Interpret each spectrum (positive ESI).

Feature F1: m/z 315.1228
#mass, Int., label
149.0588, 100, C9H9O2+
150.0638, 20, 
105.0333, 14, C7H5O+
313.1558, 7, 
151.0746, 5, C9H11O2+
97.0724, 3, 
197.0580, 3, 
230.9736, 3, 
167.0736, 3, 
251.1447, 3, 
210.0712, 3, 
137.1297, 3, 
137.0633, 2, 
209.1543, 2, 
243.0816, 2, 
296.1256, 2, 
126.9963, 2, 
131.0889, 2, 
183.0980, 2, 
263.0819, 2, 
209.1195, 2, 
255.0580, 2, 
263.1678, 2, 
125.0983, 2, 
217.0211, 2, 
Result: Tentatively Diethylene glycol dibenzoate, O=C(OCCOCCOC(=O)c1ccccc1)c1ccccc1 (C18H18O5, [M+H]+). This scan alone may not settle the call. (p = 0.62). Retention 2.6 min.
Possible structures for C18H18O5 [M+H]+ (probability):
  0.62 Diethylene glycol dibenzoate, O=C(OCCOCCOC(=O)c1ccccc1)c1ccccc1
  0.38 none of these

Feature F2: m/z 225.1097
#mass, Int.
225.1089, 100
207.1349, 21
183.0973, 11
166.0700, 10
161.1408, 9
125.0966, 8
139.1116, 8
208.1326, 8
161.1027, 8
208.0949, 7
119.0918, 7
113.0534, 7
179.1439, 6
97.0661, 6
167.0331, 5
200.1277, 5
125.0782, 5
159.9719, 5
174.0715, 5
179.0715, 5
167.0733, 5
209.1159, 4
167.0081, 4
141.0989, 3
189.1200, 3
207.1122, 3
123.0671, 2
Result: Losses from the precursor: C3H2O3 to 139.1116. Retention 2.6 min.

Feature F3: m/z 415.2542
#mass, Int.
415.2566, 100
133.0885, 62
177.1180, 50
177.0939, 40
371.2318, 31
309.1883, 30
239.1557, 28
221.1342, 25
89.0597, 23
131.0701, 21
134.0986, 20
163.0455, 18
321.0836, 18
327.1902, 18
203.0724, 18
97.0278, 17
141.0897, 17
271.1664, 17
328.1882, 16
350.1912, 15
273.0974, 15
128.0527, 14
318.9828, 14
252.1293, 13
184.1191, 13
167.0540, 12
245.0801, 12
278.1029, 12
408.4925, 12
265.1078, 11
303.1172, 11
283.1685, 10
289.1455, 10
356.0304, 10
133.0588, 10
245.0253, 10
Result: Best ion formula, uncertain: C18H39O10+. Retention 2.6 min.

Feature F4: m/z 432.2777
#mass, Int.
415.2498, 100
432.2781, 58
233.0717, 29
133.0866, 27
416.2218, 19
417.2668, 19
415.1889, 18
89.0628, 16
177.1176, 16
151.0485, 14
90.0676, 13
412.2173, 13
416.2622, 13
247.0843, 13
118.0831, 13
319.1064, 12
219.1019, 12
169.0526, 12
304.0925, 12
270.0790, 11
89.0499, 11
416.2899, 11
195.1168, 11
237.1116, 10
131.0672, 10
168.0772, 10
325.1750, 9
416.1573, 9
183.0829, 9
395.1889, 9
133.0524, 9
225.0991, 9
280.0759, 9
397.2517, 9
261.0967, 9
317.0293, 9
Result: Ion formula C18H42NO10+; adduct and structure open. This scan alone may not settle the call. Retention 2.6 min.

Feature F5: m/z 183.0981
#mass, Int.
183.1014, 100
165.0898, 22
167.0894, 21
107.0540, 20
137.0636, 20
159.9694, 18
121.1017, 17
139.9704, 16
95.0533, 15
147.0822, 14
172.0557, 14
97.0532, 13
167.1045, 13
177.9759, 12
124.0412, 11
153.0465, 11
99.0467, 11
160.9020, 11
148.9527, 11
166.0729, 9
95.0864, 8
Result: Ion formula C8H16NaO3+; adduct and structure open. This ion alone may not settle the call. Much of the strong signal is not assigned to this ion. Retention 2.6 min.

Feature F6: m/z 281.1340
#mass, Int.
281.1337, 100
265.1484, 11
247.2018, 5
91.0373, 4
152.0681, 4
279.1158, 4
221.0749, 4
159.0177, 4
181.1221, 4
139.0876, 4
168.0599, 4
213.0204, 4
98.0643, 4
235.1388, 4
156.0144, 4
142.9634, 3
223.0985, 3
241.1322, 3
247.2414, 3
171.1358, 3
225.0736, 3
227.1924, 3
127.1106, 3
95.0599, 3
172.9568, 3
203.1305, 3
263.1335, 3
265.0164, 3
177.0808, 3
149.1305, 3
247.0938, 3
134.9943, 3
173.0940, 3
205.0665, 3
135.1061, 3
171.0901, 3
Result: Losses from the precursor: C4H8 to 225.0736. Low-mass fragments fit 91.0373 C3H7O3+. Retention 2.6 min.

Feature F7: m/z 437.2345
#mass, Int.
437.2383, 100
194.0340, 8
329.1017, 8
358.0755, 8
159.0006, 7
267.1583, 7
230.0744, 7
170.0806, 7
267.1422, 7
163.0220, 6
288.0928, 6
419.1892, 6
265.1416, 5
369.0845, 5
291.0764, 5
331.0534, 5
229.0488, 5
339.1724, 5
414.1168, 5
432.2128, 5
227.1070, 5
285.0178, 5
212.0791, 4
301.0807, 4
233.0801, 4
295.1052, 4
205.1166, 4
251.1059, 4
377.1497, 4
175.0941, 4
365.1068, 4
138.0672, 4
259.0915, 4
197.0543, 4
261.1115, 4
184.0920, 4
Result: Best ion formula, uncertain: C18H38NaO10+. This ion alone may not settle the call. Retention 2.6 min.

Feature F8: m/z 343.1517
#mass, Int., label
163.0770, 100, C10H11O2+
163.0491, 14, 
181.0516, 14, C9H9O4+
164.0763, 12, 
341.1796, 11, 
105.0345, 9, C7H5O+
341.1413, 9, 
105.0209, 5, 
306.1888, 5, 
199.0650, 5, 
165.0858, 4, 
242.1041, 4, 
182.0464, 4, 
159.1136, 4, 
171.1061, 4, 
323.1389, 4, 
275.1034, 4, 
81.0710, 4, 
169.0861, 4, 
327.1104, 4, 
267.1440, 4, 
189.0828, 4, 
325.0762, 4, 
245.0342, 4, 
171.0814, 3, 
224.1318, 3, 
307.2059, 3, 
207.0226, 3, 
231.0440, 3, 
165.1094, 3, 
191.1465, 3, 
296.0952, 3, 
136.0470, 3, 
241.1129, 3, 
197.0800, 3, 
159.0744, 3, 
Result: Tentatively Di(propylene glycol) dibenzoate, CC(COCC(C)OC(=O)c1ccccc1)OC(=O)c1ccccc1 (C20H22O5, [M+H]+). (p = 0.63). Retention 2.7 min.
Possible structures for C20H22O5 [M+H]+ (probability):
  0.63 Di(propylene glycol) dibenzoate, CC(COCC(C)OC(=O)c1ccccc1)OC(=O)c1ccccc1
  0.03 2-(2-benzoyloxypropoxy)propyl benzoate, CC(COC(=O)c1ccccc1)OCC(C)OC(=O)c1ccccc1
  0.34 none of these

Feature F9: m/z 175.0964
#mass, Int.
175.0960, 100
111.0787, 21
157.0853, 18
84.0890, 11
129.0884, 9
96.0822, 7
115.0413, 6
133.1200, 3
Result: Ion formula C8H15O4+; adduct and structure open. This scan alone may not settle the call. Retention 2.7 min.

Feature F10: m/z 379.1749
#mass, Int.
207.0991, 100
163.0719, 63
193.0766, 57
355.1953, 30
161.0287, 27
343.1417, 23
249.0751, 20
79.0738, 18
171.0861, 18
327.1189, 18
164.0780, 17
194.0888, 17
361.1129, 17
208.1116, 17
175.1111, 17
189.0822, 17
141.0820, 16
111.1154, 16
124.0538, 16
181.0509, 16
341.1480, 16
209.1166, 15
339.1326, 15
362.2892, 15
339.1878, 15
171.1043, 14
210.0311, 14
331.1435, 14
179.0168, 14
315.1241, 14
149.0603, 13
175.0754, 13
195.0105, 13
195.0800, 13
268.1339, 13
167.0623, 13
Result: Best ion formula, uncertain: C20H27O7+. This ion alone may not settle the call. Much of the strong signal is not assigned to this ion. Retention 2.7 min.

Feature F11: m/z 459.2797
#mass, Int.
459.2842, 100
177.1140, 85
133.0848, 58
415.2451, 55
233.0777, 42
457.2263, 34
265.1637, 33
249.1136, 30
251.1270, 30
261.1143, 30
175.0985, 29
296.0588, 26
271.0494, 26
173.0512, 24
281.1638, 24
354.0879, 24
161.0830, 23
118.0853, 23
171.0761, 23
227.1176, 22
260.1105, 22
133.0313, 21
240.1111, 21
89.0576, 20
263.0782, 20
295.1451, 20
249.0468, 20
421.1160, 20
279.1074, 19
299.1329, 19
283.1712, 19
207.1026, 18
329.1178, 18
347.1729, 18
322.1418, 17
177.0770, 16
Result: Ion formula C20H43O11+; adduct and structure open. This scan alone may not settle the call. Retention 2.7 min.

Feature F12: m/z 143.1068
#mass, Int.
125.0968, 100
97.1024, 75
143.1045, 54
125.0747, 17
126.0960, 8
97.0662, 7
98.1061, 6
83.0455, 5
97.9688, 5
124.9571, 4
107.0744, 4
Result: Formula candidates: C8H15O2+, score 0.90. If right, neutral C8H14O2, [M+H]+. Assuming C8H15O2+: peaks explained: 125.0968 C8H13O+, 97.1024 C7H13+, 97.0662 C6H9O+. Losses from the precursor: H2O to 125.0968, CH2O2 to 97.1024. Retention 2.7 min.

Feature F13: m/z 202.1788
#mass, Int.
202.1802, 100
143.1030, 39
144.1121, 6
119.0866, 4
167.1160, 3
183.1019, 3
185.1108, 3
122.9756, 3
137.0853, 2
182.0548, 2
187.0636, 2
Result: Ion formula C11H24NO2+; adduct and structure open. This scan alone may not settle the call. Retention 2.7 min.

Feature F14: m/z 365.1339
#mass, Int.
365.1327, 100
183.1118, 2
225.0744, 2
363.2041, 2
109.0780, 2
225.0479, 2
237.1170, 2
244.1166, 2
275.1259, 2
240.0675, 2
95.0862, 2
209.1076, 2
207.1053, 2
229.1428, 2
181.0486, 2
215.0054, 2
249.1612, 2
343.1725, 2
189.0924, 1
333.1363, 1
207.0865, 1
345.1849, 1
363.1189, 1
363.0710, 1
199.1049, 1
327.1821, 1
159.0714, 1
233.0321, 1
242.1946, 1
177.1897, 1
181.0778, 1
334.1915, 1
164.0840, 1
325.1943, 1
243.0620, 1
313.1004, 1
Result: Best ion formula, uncertain: C20H22NaO5+. This ion alone may not settle the call. Retention 2.7 min.

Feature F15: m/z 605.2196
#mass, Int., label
605.2188, 100, C28H38NaO13+ precursor
365.1365, 24, C20H22NaO5+
337.0984, 22, C9H21O13+
292.1211, 12, 
291.0956, 12, C8H19O11+
261.1048, 10, 
366.1109, 10, 
291.1245, 10, C16H19O5+
323.1312, 8, 
293.0727, 6, C7H17O12+
435.2411, 6, C24H35O7+
319.1149, 6, 
423.1589, 6, 
283.0560, 6, 
323.1819, 6, 
363.1019, 5, C16H20NaO8+
396.1215, 5, 
523.0807, 5, 
181.0528, 5, 
338.1022, 5, 
265.1175, 5, C16H18NaO2+
431.0985, 5, C19H20NaO10+
265.1369, 5, 
321.9197, 5, 
363.1313, 5, C15H23O10+
365.0296, 5, C10H14NaO13+
368.1487, 5, 
451.1062, 5, 
293.1437, 5, 
267.1502, 5, 
295.0771, 5, 
485.1538, 5, 
151.0401, 4, C8H7O3+
249.1174, 4, 
287.1157, 4, C13H19O7+
294.1414, 4, 
Result: Best ion formula, uncertain: C28H38NaO13+. This scan alone may not settle the call. (p = 0.71). Retention 2.8 min.

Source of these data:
Organism or sample type: Homo sapiens
Instrument: maXis
Clinical group: deceased
Treatment: decomposition of donor body outdoors
Extract: 80% methanol
Method: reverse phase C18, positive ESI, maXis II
Material: skin swab
Dataset: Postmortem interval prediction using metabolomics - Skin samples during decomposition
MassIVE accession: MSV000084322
